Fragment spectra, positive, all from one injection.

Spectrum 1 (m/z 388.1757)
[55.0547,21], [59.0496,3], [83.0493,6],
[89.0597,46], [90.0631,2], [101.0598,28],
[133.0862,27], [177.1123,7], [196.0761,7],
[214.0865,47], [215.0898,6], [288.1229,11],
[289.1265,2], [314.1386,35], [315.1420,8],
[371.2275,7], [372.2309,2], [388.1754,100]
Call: Tentative composition C21H26NO6+. Observed at 2.4 min.
Annotated peaks: 388.1754 C21H26NO6+ (precursor); 314.1386 C18H20NO4+; 288.1229 C16H18NO4+; 214.0865 C13H12NO2+; 196.0761 C13H10NO+; 101.0598 C5H9O2+; 83.0493 C5H7O+; 59.0496 C3H7O+; 55.0547 C4H7+

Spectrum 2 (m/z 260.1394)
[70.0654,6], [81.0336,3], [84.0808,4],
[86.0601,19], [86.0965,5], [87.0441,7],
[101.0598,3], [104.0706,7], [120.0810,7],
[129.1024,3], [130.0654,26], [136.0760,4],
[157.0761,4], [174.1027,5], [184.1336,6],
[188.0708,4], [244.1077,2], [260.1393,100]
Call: Tentative composition C14H18N3O2+. Observed at 2.2 min.
Annotated peaks: 260.1393 C14H18N3O2+ (precursor); 244.1077 C13H14N3O2+; 188.0708 C11H10NO2+; 174.1027 C10H12N3+; 157.0761 C10H9N2+; 136.0760 C8H10NO+; 130.0654 C9H8N+; 129.1024 C6H13N2O+; 120.0810 C8H10N+; 104.0706 C4H10NO2+; 101.0598 C5H9O2+; 87.0441 C4H7O2+; 86.0965 C5H12N+; 86.0601 C4H8NO+; 84.0808 C5H10N+; 81.0336 C5H5O+; 70.0654 C4H8N+

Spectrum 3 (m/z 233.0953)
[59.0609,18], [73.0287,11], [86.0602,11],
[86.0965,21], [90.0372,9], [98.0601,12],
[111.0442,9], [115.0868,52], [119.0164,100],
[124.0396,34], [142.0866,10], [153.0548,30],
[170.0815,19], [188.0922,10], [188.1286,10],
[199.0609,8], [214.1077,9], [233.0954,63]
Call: Tentative composition C9H17N2O3S+. Observed at 0.5 min.
Annotated peaks: 233.0954 C9H17N2O3S+ (precursor); 170.0815 C8H12NO3+; 153.0548 C8H9O3+; 142.0866 C7H12NO2+; 124.0396 C6H6NO2+; 119.0164 C4H7O2S+; 115.0868 C5H11N2O+; 111.0442 C6H7O2+; 98.0601 C5H8NO+; 90.0372 C3H8NS+; 86.0965 C5H12N+; 86.0602 C4H8NO+; 73.0287 C3H5O2+; 59.0609 C2H7N2+

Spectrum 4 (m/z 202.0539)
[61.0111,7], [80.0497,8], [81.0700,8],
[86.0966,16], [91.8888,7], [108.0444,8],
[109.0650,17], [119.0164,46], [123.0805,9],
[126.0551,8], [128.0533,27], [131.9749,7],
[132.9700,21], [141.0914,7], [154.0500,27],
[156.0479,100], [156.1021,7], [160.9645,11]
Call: Likely formula C8H11NO3S ([M+H]+, ion C8H12NO3S+). Observed at 1.6 min.
Annotated peaks: 156.0479 C7H10NOS+; 154.0500 C7H8NO3+; 131.9749 C3H2NO3S+; 128.0533 C6H10NS+; 126.0551 C6H8NO2+; 123.0805 C8H11O+; 119.0164 C4H7O2S+; 109.0650 C7H9O+; 108.0444 C6H6NO+; 86.0966 C5H12N+; 81.0700 C6H9+; 80.0497 C5H6N+; 61.0111 C2H5S+

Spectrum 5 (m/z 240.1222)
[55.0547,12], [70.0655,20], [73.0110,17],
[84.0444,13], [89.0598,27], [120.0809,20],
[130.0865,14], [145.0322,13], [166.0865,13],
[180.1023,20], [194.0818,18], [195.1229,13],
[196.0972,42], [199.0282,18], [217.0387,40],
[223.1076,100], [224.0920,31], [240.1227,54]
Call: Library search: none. No confident formula. Precursor loses C2H4O2 to 180.1023. Fragments with one fitting formula: 166.0865 C9H12NO2+, 130.0865 C6H12NO2+, 120.0809 C8H10N+, 89.0598 C4H9O2+, 84.0444 C4H6NO+, 70.0655 C4H8N+, 55.0547 C4H7+. Possible markers: 120.0809 (phenylalanine immonium), 89.0598 (polyethylene glycol unit), 70.0655 (proline immonium). Observed at 2.0 min.

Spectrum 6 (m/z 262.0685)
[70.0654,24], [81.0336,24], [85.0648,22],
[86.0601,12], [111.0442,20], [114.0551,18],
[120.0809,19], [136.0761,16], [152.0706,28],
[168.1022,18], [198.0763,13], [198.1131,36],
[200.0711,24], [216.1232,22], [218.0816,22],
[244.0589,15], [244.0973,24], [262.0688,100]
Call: Tentative composition C11H13NNaO5+. Another ion of the same compound would help confirm this. Observed at 0.9 min.
Annotated peaks: 262.0688 C11H13NNaO5+ (precursor); 244.0589 C11H11NNaO4+; 198.0763 C9H12NO4+; 152.0706 C8H10NO2+; 136.0761 C8H10NO+; 120.0809 C8H10N+; 114.0551 C5H8NO2+; 111.0442 C6H7O2+; 86.0601 C4H8NO+; 85.0648 C5H9O+; 81.0336 C5H5O+; 70.0654 C4H8N+

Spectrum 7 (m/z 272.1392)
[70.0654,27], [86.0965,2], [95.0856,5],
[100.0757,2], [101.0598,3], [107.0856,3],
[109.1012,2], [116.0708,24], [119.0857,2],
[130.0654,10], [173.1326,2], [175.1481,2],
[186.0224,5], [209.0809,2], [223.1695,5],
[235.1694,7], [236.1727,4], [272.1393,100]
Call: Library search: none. Ranked ion formulas (unconfirmed): C15H18N3O2+ 0.43. Fragments with one fitting formula: 173.1326 C13H17+, 130.0654 C9H8N+, 119.0857 C9H11+, 109.1012 C8H13+, 107.0856 C8H11+, 100.0757 C5H10NO+, 95.0856 C7H11+, 86.0965 C5H12N+, 70.0654 C4H8N+. Possible markers: 130.0654 (indole methylene), 70.0654 (proline immonium). Observed at 2.5 min.

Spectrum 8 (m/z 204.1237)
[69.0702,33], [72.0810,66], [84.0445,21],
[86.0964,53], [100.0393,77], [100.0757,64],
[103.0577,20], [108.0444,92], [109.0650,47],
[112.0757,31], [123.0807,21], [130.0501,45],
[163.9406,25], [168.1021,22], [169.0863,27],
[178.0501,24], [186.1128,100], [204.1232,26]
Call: Ion formula C9H18NO4+; adduct and structure open. This scan alone may not settle the call. Observed at 0.7 min.
Annotated peaks: 204.1232 C9H18NO4+ (precursor); 186.1128 C9H16NO3+; 169.0863 C9H13O3+; 168.1021 C9H14NO2+; 130.0501 C5H8NO3+; 123.0807 C8H11O+; 112.0757 C6H10NO+; 109.0650 C7H9O+; 108.0444 C6H6NO+; 100.0757 C5H10NO+; 100.0393 C4H6NO2+; 86.0964 C5H12N+; 84.0445 C4H6NO+; 72.0810 C4H10N+; 69.0702 C5H9+

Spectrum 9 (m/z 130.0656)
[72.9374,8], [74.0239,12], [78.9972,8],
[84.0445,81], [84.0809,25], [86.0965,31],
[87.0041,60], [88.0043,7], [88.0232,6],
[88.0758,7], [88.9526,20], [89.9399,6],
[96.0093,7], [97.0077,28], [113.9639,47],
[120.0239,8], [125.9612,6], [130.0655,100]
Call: Tentative composition C9H8N+. Another ion of the same compound would help confirm this. Much of the strong signal is not assigned to this ion. Observed at 2.7 min.

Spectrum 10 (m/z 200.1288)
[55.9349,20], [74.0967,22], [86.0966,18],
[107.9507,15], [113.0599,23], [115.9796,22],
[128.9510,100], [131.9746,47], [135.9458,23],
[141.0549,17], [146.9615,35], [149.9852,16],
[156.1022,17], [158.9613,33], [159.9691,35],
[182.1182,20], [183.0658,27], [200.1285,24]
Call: Tentative composition C10H18NO3+. This scan alone may not settle the call. Much of the strong signal is not assigned to this ion. Observed at 2.0 min.

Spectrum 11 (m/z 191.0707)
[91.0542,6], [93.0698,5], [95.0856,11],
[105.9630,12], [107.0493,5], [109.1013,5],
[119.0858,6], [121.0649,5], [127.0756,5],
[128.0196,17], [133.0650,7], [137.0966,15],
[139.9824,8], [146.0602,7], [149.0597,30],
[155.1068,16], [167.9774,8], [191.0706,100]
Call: Tentative composition C11H11O3+. Another ion of the same compound would help confirm this. Observed at 1.7 min.

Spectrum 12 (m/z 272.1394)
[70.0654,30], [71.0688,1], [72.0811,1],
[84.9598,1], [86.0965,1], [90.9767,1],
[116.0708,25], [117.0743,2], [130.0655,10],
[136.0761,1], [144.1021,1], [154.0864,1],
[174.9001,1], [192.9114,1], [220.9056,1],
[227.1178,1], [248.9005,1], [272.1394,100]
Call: Tentative composition C15H18N3O2+. Observed at 1.9 min.
Annotated peaks: 272.1394 C15H18N3O2+ (precursor); 136.0761 C8H10NO+; 130.0655 C9H8N+; 116.0708 C5H10NO2+; 70.0654 C4H8N+

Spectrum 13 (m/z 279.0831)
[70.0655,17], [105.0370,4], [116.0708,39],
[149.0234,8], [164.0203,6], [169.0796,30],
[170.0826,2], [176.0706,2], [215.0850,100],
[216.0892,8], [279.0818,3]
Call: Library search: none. Ranked ion formulas (unconfirmed): C10H19N2O3S2+ 0.55. Top candidate: [M+H]+ of C10H18N2O3S2. Assuming C10H19N2O3S2+: peaks explained: 215.0850 C9H15N2O2S+, 169.0796 C8H13N2S+, 164.0203 C5H10NOS2+, 149.0234 C8H5O3+, 116.0708 C5H10NO2+, 105.0370 C4H9OS+, 70.0655 C4H8N+. Observed at 1.3 min.

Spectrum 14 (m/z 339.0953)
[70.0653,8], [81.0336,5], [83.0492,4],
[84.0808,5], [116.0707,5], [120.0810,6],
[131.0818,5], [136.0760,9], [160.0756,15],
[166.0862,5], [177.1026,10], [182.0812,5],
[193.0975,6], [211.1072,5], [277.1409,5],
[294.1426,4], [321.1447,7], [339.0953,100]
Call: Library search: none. Ranked ion formulas (unconfirmed): C16H16N2NaO5+ 0.14. Fragments with one fitting formula: 136.0760 C8H10NO+, 131.0818 C5H11N2O2+, 120.0810 C8H10N+, 116.0707 C5H10NO2+, 84.0808 C5H10N+, 83.0492 C5H7O+, 81.0336 C5H5O+, 70.0653 C4H8N+. Possible markers: 136.0760 (tyrosine immonium), 120.0810 (phenylalanine immonium), 84.0808 (lysine or pipecolate immonium). Observed at 0.5 min.

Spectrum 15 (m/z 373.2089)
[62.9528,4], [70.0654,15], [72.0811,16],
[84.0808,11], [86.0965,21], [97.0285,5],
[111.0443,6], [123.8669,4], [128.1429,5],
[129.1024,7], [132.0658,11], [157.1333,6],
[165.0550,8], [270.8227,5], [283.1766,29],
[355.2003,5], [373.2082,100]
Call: Tentative composition C16H29N4O6+. Observed at 2.0 min.
Annotated peaks: 373.2082 C16H29N4O6+ (precursor); 283.1766 C13H23N4O3+; 165.0550 C9H9O3+; 157.1333 C8H17N2O+; 132.0658 C5H10NO3+; 129.1024 C6H13N2O+; 128.1429 C8H18N+; 111.0443 C6H7O2+; 97.0285 C5H5O2+; 86.0965 C5H12N+; 84.0808 C5H10N+; 72.0811 C4H10N+; 70.0654 C4H8N+

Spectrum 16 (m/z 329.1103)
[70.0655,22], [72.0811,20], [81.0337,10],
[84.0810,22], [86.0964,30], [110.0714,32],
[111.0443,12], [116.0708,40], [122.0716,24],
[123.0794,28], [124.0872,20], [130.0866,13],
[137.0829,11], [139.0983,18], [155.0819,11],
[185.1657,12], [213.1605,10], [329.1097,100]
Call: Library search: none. Ranked ion formulas (unconfirmed): C13H21N4O2S2+ 0.08. Fragments with one fitting formula: 155.0819 C7H11N2O2+, 139.0983 C6H11N4+, 137.0829 C6H9N4+, 130.0866 C6H12NO2+, 124.0872 C6H10N3+, 122.0716 C6H8N3+, 116.0708 C5H10NO2+, 111.0443 C6H7O2+, 110.0714 C5H8N3+, 86.0964 C5H12N+, 84.0810 C5H10N+, 81.0337 C5H5O+, 72.0811 C4H10N+, 70.0655 C4H8N+. Possible markers: 110.0714 (histidine immonium), 86.0964 (leucine or isoleucine immonium), 84.0810 (lysine or pipecolate immonium). Observed at 2.0 min.

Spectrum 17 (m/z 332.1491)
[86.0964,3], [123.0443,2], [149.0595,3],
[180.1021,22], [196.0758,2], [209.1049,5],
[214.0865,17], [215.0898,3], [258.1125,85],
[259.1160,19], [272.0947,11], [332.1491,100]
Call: Tentative composition C18H22NO5+. Observed at 1.4 min.
Annotated peaks: 332.1491 C18H22NO5+ (precursor); 258.1125 C15H16NO3+; 214.0865 C13H12NO2+; 180.1021 C10H14NO2+

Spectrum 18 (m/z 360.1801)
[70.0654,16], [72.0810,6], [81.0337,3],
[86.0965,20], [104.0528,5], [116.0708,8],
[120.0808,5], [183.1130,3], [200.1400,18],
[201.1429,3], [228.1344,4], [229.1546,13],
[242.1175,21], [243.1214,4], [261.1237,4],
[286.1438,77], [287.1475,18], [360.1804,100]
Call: Tentative composition C20H26NO5+. Observed at 2.4 min.
Annotated peaks: 360.1804 C20H26NO5+ (precursor); 286.1438 C17H20NO3+; 242.1175 C15H16NO2+; 120.0808 C8H10N+; 116.0708 C5H10NO2+; 86.0965 C5H12N+; 72.0810 C4H10N+; 70.0654 C4H8N+

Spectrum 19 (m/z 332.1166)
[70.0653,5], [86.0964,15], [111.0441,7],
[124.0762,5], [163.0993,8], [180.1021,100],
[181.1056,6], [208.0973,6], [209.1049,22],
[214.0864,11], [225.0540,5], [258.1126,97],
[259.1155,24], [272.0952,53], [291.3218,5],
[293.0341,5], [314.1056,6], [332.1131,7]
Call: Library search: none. Ranked ion formulas (unconfirmed): C17H19ClN3O2+ 0.16. Precursor loses C2H4O2 to 272.0952. Fragments with one fitting formula: 111.0441 C6H7O2+, 86.0964 C5H12N+, 70.0653 C4H8N+. Possible markers: 86.0964 (leucine or isoleucine immonium). Observed at 1.2 min.

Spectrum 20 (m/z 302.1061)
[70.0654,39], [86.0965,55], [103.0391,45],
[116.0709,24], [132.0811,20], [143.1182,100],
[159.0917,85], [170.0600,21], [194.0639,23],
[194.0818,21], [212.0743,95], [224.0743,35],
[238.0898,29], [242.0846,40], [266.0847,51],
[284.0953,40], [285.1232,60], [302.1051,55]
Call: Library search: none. No confident formula. Precursor loses H2O to 284.0953, 2 H2O to 266.0847, C2H4O2 to 242.0846, CH2O2 + H2O to 238.0898. Fragments with one fitting formula: 159.0917 C10H11N2+, 132.0811 C9H10N+, 116.0709 C5H10NO2+, 103.0391 C4H7O3+, 86.0965 C5H12N+, 70.0654 C4H8N+. Possible markers: 159.0917 (tryptophan immonium), 86.0965 (leucine or isoleucine immonium), 70.0654 (proline immonium). Observed at 2.5 min.

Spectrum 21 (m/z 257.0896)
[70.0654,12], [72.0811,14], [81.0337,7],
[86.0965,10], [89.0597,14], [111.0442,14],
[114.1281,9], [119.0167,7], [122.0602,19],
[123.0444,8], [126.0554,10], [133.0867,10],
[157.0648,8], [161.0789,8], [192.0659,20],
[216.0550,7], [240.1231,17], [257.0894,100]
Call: Tentative composition C9H18KN2O4+. Another ion of the same compound would help confirm this. Observed at 1.0 min.
Annotated peaks: 257.0894 C9H18KN2O4+ (precursor); 133.0867 C6H13O3+; 126.0554 C6H8NO2+; 123.0444 C7H7O2+; 122.0602 C7H8NO+; 114.1281 C7H16N+; 111.0442 C6H7O2+; 89.0597 C4H9O2+; 86.0965 C5H12N+; 81.0337 C5H5O+; 72.0811 C4H10N+; 70.0654 C4H8N+

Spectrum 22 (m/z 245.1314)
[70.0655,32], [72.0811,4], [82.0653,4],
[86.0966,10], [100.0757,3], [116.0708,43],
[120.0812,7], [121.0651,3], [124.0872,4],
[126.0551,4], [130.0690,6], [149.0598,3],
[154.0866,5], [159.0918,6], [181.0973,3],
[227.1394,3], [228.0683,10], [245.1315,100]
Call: Tentative composition C11H21N2O2S+. Another ion of the same compound would help confirm this. Observed at 1.0 min.
Annotated peaks: 245.1315 C11H21N2O2S+ (precursor); 181.0973 C9H13N2O2+; 159.0918 C10H11N2+; 154.0866 C8H12NO2+; 130.0690 C6H12NS+; 126.0551 C6H8NO2+; 121.0651 C8H9O+; 120.0812 C8H10N+; 116.0708 C5H10NO2+; 100.0757 C5H10NO+; 86.0966 C5H12N+; 82.0653 C5H8N+; 72.0811 C4H10N+; 70.0655 C4H8N+

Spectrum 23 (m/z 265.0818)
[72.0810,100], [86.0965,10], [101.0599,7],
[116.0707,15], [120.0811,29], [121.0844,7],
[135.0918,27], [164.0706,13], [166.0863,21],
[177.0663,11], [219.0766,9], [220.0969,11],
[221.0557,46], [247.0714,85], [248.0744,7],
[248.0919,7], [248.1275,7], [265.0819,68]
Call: Likely formula C12H12N2O5 ([M+H]+, ion C12H13N2O5+). Observed at 2.1 min.
Annotated peaks: 265.0819 C12H13N2O5+ (precursor); 247.0714 C12H11N2O4+; 221.0557 C10H9N2O4+; 219.0766 C11H11N2O3+; 177.0663 C9H9N2O2+; 166.0863 C9H12NO2+; 164.0706 C9H10NO2+; 135.0918 C8H11N2+; 120.0811 C8H10N+; 101.0599 C5H9O2+
Chance of each structure for C12H12N2O5 [M+H]+: temodox, Cc1c(C(=O)OCCO)[n+]([O-])c2ccccc2[n+]1[O-], p=34%; CC(O)n1cc(C(=O)O)c(=O)c2ccc(CO)nc21 (in silico), p=3%; something else, p=63%

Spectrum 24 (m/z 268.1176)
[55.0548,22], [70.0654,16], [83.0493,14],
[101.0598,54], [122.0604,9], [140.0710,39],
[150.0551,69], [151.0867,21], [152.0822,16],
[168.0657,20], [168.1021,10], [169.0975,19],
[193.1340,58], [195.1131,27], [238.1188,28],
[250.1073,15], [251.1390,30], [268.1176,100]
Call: Tentative composition C13H18NO5+. Observed at 0.8 min.
Annotated peaks: 268.1176 C13H18NO5+ (precursor); 250.1073 C13H16NO4+; 168.1021 C9H14NO2+; 168.0657 C8H10NO3+; 150.0551 C8H8NO2+; 140.0710 C7H10NO2+; 122.0604 C7H8NO+; 101.0598 C5H9O2+; 83.0493 C5H7O+; 70.0654 C4H8N+; 55.0548 C4H7+

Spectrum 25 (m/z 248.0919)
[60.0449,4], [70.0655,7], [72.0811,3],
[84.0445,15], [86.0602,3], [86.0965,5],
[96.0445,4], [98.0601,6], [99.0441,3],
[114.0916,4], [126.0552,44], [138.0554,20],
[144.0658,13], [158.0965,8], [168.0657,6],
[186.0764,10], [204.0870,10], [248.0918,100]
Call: Tentative composition C13H14NO4+. Observed at 0.4 min.
Annotated peaks: 248.0918 C13H14NO4+ (precursor); 168.0657 C8H10NO3+; 158.0965 C11H12N+; 144.0658 C6H10NO3+; 138.0554 C7H8NO2+; 126.0552 C6H8NO2+; 99.0441 C5H7O2+; 98.0601 C5H8NO+; 96.0445 C5H6NO+; 86.0602 C4H8NO+; 84.0445 C4H6NO+; 70.0655 C4H8N+; 60.0449 C2H6NO+
